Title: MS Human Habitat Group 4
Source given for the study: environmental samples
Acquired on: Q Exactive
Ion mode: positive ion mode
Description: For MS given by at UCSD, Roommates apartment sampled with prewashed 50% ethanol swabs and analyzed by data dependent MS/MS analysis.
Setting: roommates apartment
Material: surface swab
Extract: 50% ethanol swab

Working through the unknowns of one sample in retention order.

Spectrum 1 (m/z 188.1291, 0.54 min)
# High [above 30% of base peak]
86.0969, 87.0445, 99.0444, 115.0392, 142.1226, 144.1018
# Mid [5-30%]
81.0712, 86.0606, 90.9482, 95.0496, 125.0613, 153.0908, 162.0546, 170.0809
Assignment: Ion C9H18NO3+, likely [M+H]+ of C9H17NO3; structure open. Confidence 0.82.
Peak assignments: 86.0606 C4H8NO+ | 86.0969 C5H12N+ | 87.0445 C4H7O2+ | 95.0496 C6H7O+ | 99.0444 C5H7O2+ | 115.0392 C5H7O3+ | 142.1226 C8H16NO+ | 144.1018 C7H14NO2+ | 153.0908 C9H13O2+

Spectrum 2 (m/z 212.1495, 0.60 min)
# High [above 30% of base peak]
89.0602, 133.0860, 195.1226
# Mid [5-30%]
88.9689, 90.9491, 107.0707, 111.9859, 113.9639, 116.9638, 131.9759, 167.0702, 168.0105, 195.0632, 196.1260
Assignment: Ion formula probably C8H22NO5+. Confidence 0.69.
Peak assignments: 89.0602 C4H9O2+ | 107.0707 C4H11O3+ | 195.1226 C8H19O5+

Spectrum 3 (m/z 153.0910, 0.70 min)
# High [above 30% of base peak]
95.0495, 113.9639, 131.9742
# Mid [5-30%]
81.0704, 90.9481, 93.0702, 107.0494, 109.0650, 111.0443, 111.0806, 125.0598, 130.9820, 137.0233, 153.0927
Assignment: Ion C9H13O2+, likely [M+H]+ of C9H12O2; structure open. Confidence 0.70.
Peak assignments: 81.0704 C6H9+ | 93.0702 C7H9+ | 95.0495 C6H7O+ | 107.0494 C7H7O+ | 109.0650 C7H9O+ | 111.0443 C6H7O2+ | 111.0806 C7H11O+ | 125.0598 C7H9O2+ | 153.0927 C9H13O2+ precursor
